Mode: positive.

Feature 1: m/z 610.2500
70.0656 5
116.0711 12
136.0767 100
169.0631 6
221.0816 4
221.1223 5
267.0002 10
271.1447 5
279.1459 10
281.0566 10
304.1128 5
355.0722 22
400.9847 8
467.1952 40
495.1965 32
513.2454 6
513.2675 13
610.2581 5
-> Fragments with one fitting formula: 136.0767 C8H10NO+, 116.0711 C5H10NO2+, 70.0656 C4H8N+. No formula scored well. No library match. tR 10.1 min.

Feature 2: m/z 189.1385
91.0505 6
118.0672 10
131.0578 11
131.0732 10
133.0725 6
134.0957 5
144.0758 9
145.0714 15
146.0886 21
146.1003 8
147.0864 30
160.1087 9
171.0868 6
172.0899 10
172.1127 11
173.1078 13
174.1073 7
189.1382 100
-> Ion C12H17N2+, likely [M+H]+ of C12H16N2; structure open. tR 10.1 min.

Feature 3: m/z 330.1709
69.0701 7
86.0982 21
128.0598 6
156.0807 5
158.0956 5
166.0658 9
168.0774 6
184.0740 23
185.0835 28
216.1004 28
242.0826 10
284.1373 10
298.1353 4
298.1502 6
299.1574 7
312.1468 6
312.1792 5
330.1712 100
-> Fragments with one fitting formula: 156.0807 C11H10N+, 69.0701 C5H9+. No formula scored well. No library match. tR 10.0 min.

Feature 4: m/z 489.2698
70.0672 13
96.0458 6
116.0733 3
120.0832 9
154.0744 9
199.1089 6 C9H15N2O3+
213.1303 4
217.1332 20 C13H17N2O+
227.1038 18 C10H15N2O4+
245.1294 100 C14H17N2O2+
247.0871 8 C16H11N2O+
249.1589 33 C14H21N2O2+
277.1564 8 C15H21N2O3+
342.1677 6 C15H24N3O6+
374.1685 15
471.1793 3
-> Tentative composition C25H37N4O6+. Confidence 0.54. tR 10.0 min.
Candidates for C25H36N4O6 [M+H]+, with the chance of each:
- CC(C)C(NC(=O)C(O)C(N)Cc1ccccc1)C(=O)N1CCCC1C(=O)N1CCCC1C(=O)O (0.10)
- CCC(C)C(NC(=O)C(Cc1ccccc1)NC(=O)C1CCCN1C(=O)C1CC(O)CN1)C(=O)O (in silico) (0.08)
- not listed (0.82)

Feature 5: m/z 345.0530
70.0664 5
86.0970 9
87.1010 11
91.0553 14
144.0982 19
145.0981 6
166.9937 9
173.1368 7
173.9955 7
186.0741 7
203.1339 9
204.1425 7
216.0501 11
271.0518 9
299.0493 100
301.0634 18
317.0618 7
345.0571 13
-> Mass differences fit CO2 to 301.0634, CH2O2 to 299.0493. Fragments with one fitting formula: 91.0553 C7H7+, 86.0970 C5H12N+. No formula scored well. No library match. tR 10.1 min.

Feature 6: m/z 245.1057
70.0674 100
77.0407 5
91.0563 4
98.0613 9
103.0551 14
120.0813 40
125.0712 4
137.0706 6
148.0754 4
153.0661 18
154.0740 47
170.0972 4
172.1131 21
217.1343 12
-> Fragments with one fitting formula: 172.1131 C12H14N+, 120.0813 C8H10N+, 103.0551 C8H7+, 98.0613 C5H8NO+. No formula scored well. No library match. tR 10.1 min.

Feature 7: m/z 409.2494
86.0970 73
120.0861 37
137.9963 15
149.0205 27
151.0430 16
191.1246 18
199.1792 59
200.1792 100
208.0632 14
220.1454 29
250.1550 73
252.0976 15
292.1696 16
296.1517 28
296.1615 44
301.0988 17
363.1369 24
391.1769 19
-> Tentative composition C21H34N3O5+. What was isolated is the M+1 isotope of that ion. Confidence 0.61. tR 10.1 min.

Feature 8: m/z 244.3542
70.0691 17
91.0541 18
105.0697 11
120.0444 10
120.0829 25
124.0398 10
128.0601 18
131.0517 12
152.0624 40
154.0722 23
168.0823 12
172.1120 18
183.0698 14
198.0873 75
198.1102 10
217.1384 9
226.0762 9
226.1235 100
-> No formula scored well. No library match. tR 10.1 min.

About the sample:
Source given for the study: vinegar
Mass spectrometer: Agilent 5977B,  TripleTOF5600
Material: commercial vinegar
Title: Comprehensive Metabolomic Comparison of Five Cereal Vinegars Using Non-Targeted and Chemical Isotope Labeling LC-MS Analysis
